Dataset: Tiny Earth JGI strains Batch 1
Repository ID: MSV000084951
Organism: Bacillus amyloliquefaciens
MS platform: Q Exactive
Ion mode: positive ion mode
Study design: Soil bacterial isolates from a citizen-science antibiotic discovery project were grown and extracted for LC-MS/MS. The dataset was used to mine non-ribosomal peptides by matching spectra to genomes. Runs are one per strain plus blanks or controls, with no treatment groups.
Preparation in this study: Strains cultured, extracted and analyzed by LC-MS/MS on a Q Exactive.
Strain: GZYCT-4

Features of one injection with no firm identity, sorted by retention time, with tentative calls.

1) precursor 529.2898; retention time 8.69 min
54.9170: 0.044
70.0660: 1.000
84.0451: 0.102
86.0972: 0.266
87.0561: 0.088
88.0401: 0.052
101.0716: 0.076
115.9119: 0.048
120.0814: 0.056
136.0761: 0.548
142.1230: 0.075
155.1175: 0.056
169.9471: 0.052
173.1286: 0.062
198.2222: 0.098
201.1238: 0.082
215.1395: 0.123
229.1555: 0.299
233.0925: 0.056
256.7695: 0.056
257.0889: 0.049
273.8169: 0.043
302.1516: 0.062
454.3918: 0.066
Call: By mass alone: 142.1230 C8H16NO+, 136.0761 C8H10NO+, 120.0814 C8H10N+, 101.0716 C4H9N2O+, 88.0401 C3H6NO2+, 87.0561 C3H7N2O+, 86.0972 C5H12N+, 84.0451 C4H6NO+. Often a marker: 136.0761 (tyrosine immonium), 86.0972 (leucine or isoleucine immonium); isomers are possible. No formula scored well. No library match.

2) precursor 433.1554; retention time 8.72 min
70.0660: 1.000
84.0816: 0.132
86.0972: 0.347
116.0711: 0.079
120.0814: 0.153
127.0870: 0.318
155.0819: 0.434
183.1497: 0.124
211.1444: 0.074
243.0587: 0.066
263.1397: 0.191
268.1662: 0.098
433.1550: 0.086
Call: By mass alone: 155.0819 C7H11N2O2+, 127.0870 C6H11N2O+, 120.0814 C8H10N+, 116.0711 C5H10NO2+, 86.0972 C5H12N+. Often a marker: 120.0814 (phenylalanine immonium), 86.0972 (leucine or isoleucine immonium); isomers are possible. No formula scored well. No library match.

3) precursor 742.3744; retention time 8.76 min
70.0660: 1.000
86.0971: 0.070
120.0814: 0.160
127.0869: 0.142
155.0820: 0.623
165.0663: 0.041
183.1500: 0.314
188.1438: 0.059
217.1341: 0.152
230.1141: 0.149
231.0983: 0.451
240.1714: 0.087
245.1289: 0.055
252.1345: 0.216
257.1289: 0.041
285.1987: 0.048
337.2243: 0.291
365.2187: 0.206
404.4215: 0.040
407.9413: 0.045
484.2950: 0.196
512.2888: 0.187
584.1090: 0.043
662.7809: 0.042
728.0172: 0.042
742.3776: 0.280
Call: By mass alone: 155.0820 C7H11N2O2+, 127.0869 C6H11N2O+, 120.0814 C8H10N+, 86.0971 C5H12N+. Often a marker: 120.0814 (phenylalanine immonium); isomers are possible. No formula scored well. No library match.

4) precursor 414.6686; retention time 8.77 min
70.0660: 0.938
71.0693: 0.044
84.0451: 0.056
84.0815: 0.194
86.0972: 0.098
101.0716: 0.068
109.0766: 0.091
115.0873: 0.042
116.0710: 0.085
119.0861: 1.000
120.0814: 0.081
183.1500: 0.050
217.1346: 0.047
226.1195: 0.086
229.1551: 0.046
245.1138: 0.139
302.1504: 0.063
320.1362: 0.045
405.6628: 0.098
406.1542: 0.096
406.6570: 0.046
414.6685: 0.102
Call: By mass alone: 120.0814 C8H10N+, 119.0861 C9H11+, 116.0710 C5H10NO2+, 109.0766 C6H9N2+, 101.0716 C4H9N2O+, 86.0972 C5H12N+, 84.0815 C5H10N+, 84.0451 C4H6NO+. Often a marker: 84.0815 (lysine or pipecolate immonium); isomers are possible. No formula scored well. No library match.

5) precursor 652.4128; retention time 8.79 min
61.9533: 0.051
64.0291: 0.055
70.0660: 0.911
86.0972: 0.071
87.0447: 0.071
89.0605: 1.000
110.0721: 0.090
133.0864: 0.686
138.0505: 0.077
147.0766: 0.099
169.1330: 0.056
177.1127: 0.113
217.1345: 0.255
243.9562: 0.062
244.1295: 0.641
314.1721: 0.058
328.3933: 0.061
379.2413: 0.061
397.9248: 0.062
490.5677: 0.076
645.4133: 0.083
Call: Best ion formula, uncertain: C28H62NO15+. Estimated probability 0.76.
Peak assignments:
- 177.1127 = C8H17O4+
- 133.0864 = C6H13O3+
- 89.0605 = C4H9O2+
- 87.0447 = C4H7O2+

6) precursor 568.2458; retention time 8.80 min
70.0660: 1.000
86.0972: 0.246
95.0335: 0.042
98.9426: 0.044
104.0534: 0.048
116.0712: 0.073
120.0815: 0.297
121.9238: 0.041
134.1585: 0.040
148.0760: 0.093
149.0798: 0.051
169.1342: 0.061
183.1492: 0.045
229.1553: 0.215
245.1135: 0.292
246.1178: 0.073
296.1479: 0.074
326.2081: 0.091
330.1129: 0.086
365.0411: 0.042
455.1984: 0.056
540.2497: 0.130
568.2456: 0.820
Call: By mass alone: 169.1342 C9H17N2O+, 120.0815 C8H10N+, 116.0712 C5H10NO2+, 86.0972 C5H12N+. Often a marker: 120.0815 (phenylalanine immonium), 86.0972 (leucine or isoleucine immonium); isomers are possible. No formula scored well. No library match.

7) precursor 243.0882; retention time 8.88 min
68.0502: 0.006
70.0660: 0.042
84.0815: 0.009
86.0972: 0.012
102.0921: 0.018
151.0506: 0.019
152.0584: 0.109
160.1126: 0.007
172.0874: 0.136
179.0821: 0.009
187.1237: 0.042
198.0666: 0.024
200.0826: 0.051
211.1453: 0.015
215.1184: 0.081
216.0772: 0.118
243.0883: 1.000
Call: [M+H]+ of C12H10N4O2; probably lumichrome, Cc1cc2nc3[nH]c(=O)[nH]c(=O)c3nc2cc1C or a near isomer. Estimated probability 0.88.
Peak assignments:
- 243.0883 = precursor
- 216.0772 = C11H10N3O2+ (HCN lost)
- 200.0826 = C11H10N3O+ (HNCO lost)
- 198.0666 = C11H8N3O+ (CH3NO lost)
- 172.0874 = C10H10N3+ (C2HNO2 lost)
- 152.0584 = C7H8N2O2+•
- 151.0506 = C7H7N2O2+ (C5H4N2 lost)
- 68.0502 = C4H6N+ (C8H5N3O2 lost)
Possible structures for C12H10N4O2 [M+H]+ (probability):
- lumichrome, Cc1cc2nc3[nH]c(=O)[nH]c(=O)c3nc2cc1C: 0.39
- not listed: 0.61

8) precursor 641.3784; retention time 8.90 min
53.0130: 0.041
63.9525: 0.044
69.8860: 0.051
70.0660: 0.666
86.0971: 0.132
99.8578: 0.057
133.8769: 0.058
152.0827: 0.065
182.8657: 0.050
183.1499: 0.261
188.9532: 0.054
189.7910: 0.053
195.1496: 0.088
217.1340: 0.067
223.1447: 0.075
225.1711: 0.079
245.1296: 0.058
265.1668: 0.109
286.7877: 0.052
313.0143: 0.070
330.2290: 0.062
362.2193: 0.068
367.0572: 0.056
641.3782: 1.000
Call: By mass alone: 152.0827 C7H10N3O+, 86.0971 C5H12N+. Often a marker: 86.0971 (leucine or isoleucine immonium); isomers are possible. No formula scored well. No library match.

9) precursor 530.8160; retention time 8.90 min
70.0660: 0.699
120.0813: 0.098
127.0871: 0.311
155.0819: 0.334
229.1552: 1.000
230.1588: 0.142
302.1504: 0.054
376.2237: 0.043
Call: By mass alone: 155.0819 C7H11N2O2+, 127.0871 C6H11N2O+, 120.0813 C8H10N+. No formula scored well. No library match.

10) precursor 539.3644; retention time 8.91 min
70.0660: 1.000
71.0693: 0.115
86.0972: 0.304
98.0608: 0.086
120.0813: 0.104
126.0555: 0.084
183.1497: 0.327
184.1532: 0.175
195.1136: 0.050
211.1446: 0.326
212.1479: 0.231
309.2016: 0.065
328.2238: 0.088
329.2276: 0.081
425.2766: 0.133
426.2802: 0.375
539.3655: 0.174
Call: Best ion formula, uncertain: C27H48N5O6+. The selected precursor is its M+1 isotope peak. Estimated probability 0.52.

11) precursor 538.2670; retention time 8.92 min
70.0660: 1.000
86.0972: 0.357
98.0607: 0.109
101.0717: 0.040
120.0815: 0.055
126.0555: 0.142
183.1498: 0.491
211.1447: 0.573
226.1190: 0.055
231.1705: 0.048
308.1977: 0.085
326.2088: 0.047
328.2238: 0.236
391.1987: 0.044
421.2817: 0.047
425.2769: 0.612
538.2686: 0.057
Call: Likely formula C28H35N5O6 ([M+H]+, ion C28H36N5O6+). Estimated probability 0.80.
Peak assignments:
- 538.2686 = precursor
- 391.1987 = C19H27N4O5+ (C9H9NO lost)
- 328.2238 = C16H30N3O4+
- 326.2088 = C16H28N3O4+
- 308.1977 = C16H26N3O3+
- 231.1705 = C11H23N2O3+
- 226.1190 = C10H16N3O3+
- 211.1447 = C11H19N2O2+
- 183.1498 = C10H19N2O+
- 126.0555 = C6H8NO2+
- 120.0815 = C8H10N+
- 101.0717 = C4H9N2O+
- 98.0607 = C5H8NO+
- 86.0972 = C5H12N+
- 70.0660 = C4H8N+

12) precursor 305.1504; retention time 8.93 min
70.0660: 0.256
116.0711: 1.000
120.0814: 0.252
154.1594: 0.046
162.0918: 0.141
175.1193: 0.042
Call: [M+H]+ of C16H20N2O4; probably CC(=O)NC(Cc1ccccc1)C(=O)N1CCCC1C(=O)O or a near isomer. Likely class: Carboxylic acids and derivatives. Estimated probability 0.75.
Peak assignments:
- 162.0918 = C10H12NO+ (C6H9NO3 lost)
- 120.0814 = C8H10N+ (C8H11NO4 lost)
- 116.0711 = C5H10NO2+ (C11H11NO2 lost)
- 70.0660 = C4H8N+
Possible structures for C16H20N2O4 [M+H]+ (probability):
- CC(=O)NC(Cc1ccccc1)C(=O)N1CCCC1C(=O)O: 0.75
- not listed: 0.25

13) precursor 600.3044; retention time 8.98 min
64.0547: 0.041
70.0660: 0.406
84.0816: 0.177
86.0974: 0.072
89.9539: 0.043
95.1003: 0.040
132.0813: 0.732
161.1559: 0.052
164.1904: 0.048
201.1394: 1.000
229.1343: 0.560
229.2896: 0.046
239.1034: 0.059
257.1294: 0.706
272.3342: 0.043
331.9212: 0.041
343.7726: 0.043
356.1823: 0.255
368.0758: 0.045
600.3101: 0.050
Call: Likely formula C30H41N5O8 ([M+H]+, ion C30H42N5O8+). Estimated probability 0.74.
Peak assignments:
- 600.3101 = precursor
- 356.1823 = C16H26N3O6+
- 257.1294 = C15H17N2O2+
- 239.1034 = C11H15N2O4+
- 229.1343 = C14H17N2O+
- 201.1394 = C13H17N2+
- 132.0813 = C9H10N+
- 86.0974 = C5H12N+
- 84.0816 = C5H10N+
- 70.0660 = C4H8N+

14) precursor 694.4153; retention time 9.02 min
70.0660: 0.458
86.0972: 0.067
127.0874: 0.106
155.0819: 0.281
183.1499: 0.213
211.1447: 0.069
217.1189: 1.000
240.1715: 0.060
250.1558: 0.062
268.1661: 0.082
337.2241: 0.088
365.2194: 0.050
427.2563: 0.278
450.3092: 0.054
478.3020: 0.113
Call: Best ion formula, uncertain: C33H56N7O9+. Estimated probability 0.63.
Peak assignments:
- 478.3020 = C23H44NO9+
- 427.2563 = C20H35N4O6+
- 268.1661 = C13H22N3O3+
- 250.1558 = C13H20N3O2+
- 240.1715 = C12H22N3O2+
- 217.1189 = C9H17N2O4+
- 211.1447 = C11H19N2O2+
- 183.1499 = C10H19N2O+
- 155.0819 = C7H11N2O2+
- 127.0874 = C6H11N2O+
- 86.0972 = C5H12N+
- 70.0660 = C4H8N+

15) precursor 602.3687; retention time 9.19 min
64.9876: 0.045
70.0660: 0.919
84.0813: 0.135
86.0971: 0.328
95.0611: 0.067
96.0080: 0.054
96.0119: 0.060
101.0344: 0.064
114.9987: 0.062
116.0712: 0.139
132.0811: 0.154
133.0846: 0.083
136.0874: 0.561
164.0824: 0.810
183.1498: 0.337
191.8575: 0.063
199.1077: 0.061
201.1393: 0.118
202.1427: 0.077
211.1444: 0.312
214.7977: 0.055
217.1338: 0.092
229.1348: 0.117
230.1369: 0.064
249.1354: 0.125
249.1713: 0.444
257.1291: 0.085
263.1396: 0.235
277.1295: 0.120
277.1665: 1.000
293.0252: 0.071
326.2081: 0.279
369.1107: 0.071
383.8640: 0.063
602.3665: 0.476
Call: By mass alone: 136.0874 C7H10N3+, 132.0811 C9H10N+, 116.0712 C5H10NO2+, 96.0080 C4H2NO2+, 95.0611 C5H7N2+, 86.0971 C5H12N+, 84.0813 C5H10N+. Often a marker: 86.0971 (leucine or isoleucine immonium); isomers are possible. No formula scored well. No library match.

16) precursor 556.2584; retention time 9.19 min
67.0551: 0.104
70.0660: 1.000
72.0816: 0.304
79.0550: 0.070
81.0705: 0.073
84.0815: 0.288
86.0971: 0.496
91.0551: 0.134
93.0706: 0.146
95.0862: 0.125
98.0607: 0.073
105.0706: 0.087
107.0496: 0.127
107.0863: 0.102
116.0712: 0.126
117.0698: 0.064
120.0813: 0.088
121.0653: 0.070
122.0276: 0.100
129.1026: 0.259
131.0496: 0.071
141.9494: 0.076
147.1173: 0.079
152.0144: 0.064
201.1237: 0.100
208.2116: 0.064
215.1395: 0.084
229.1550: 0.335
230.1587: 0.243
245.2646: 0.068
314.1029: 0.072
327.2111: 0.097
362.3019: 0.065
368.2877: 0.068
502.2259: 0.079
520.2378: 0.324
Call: Losses from the precursor: 2 H2O to 520.2378. By mass alone: 147.1173 C11H15+, 129.1026 C6H13N2O+, 121.0653 C8H9O+, 120.0813 C8H10N+, 116.0712 C5H10NO2+, 107.0863 C8H11+, 107.0496 C7H7O+, 105.0706 C8H9+, 98.0607 C5H8NO+, 95.0862 C7H11+, 93.0706 C7H9+, 86.0971 C5H12N+, 84.0815 C5H10N+, 81.0705 C6H9+, 79.0550 C6H7+. Often a marker: 86.0971 (leucine or isoleucine immonium), 84.0815 (lysine or pipecolate immonium); isomers are possible. No formula scored well. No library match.
